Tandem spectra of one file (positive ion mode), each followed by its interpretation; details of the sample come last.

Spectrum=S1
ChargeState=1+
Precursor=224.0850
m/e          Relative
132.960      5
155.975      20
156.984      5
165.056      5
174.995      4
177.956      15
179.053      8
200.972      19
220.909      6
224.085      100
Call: No annotation. Eluted at 1.6 min.

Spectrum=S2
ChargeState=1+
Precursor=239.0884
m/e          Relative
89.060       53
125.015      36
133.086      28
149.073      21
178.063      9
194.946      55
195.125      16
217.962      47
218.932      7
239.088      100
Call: The ion is C10H16NaO5+. This ion alone may not settle the call. Eluted at 1.6 min.

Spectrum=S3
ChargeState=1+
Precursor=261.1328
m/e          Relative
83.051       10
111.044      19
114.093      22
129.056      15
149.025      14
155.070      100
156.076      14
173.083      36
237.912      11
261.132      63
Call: Probably not a sample metabolite as such: magnesium adduct ion, MgC12H19N3O2+. Eluted at 1.7 min.

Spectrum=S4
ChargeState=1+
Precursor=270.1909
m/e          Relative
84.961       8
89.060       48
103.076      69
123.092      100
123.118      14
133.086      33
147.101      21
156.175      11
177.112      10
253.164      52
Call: The ion is C11H28NO6+. Likely class: Organooxygen compounds. Eluted at 1.7 min.
Peak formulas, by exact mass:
- 89.060 C4H9O2+
- 103.076 C5H11O2+
- 147.101 C7H15O3+
- 156.175 C10H22N+
- 177.112 C8H17O4+
- 253.164 C11H25O6+

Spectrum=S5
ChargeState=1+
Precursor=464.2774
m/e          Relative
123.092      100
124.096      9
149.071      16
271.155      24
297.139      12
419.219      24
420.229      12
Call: Precursor loses C2H7N to 419.219. Low-mass fragments fit 123.092 C7H11N2+. Eluted at 1.8 min.

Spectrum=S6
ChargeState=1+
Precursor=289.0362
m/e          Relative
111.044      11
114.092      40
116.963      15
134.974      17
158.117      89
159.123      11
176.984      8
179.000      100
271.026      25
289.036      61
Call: Reads as metal adduct ion. Eluted at 1.9 min.

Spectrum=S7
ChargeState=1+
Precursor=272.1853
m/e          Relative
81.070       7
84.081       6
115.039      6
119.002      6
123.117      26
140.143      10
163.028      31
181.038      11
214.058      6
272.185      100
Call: Best ion formula, uncertain: C14H26NO4+. This scan alone may not settle the call. Eluted at 1.9 min.

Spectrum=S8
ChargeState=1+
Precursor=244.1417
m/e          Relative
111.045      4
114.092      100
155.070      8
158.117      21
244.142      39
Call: Ion C12H19N3NaO+, likely [M+Na]+ of C12H19N3O; structure open. This ion alone may not settle the call. Eluted at 2.0 min.
Peak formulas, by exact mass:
- 114.092 C6H12NO+
- 244.142 precursor

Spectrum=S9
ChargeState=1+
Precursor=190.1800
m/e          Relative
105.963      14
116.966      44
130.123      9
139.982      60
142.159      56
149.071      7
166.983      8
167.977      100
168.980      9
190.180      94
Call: Ion C10H24NO2+, likely [M+H]+ of C10H23NO2; structure open. Some main peaks are unassigned, so the spectrum may be mixed. Eluted at 2.0 min.

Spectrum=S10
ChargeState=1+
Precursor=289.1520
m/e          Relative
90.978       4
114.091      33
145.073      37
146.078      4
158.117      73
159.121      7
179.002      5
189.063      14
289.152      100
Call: Best ion formula, uncertain: C14H22N2NaO3+. This ion alone may not settle the call. Eluted at 2.0 min.
Peak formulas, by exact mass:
- 114.091 C6H12NO+
- 145.073 C7H10N2Na+
- 158.117 C8H16NO2+
- 189.063 C8H10N2NaO2+
- 289.152 precursor

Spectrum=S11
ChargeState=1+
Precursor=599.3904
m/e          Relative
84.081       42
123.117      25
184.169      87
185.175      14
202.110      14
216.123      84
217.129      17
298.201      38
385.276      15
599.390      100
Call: Best ion formula, uncertain: C31H55N2O9+. Eluted at 2.1 min.
Peak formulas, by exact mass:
- 84.081 C5H10N+
- 123.117 C9H15+
- 184.169 C11H22NO+
- 202.110 C12H14N2O+•
- 216.123 C10H18NO4+
- 298.201 C16H28NO4+
- 599.390 precursor

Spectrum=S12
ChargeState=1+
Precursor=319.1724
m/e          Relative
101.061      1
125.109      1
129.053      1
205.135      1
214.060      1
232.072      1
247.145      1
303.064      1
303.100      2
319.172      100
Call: Best ion formula, uncertain: C13H28NaO7+. This ion alone may not settle the call. Eluted at 2.2 min.

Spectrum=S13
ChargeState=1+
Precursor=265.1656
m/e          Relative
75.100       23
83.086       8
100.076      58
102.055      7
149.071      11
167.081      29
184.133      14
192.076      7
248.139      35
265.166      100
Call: Ion C13H21N4O2+, likely [M+H]+ of C13H20N4O2; structure open. Likely class: Benzene and substituted derivatives. Eluted at 2.2 min.
Peak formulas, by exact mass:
- 83.086 C6H11+
- 100.076 C5H10NO+
- 102.055 C4H8NO2+
- 149.071 C8H9N2O+
- 167.081 C8H11N2O2+
- 184.133 C10H18NO2+
- 192.076 C9H10N3O2+
- 248.139 C13H18N3O2+
- 265.166 precursor

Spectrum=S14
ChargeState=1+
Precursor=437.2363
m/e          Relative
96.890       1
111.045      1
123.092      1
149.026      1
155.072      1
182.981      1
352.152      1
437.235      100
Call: The ion is C18H38NaO10+. This ion alone may not settle the call. Eluted at 2.2 min.

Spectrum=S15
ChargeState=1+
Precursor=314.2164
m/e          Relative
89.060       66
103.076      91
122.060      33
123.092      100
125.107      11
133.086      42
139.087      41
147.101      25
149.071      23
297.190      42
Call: The ion is C13H32NO7+. Eluted at 2.3 min.
Peak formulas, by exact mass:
- 89.060 C4H9O2+
- 103.076 C5H11O2+
- 147.101 C7H15O3+
- 297.190 C13H29O7+

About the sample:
Source: Homo sapiens
Acquired on: Q Exactive
Study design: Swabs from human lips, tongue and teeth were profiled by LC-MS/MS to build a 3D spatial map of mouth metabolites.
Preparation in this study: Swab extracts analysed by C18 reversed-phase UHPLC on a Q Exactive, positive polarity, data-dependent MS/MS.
Material: mouth swab
Method: C18 RP-UHPLC, Q Exactive, positive mode
Title: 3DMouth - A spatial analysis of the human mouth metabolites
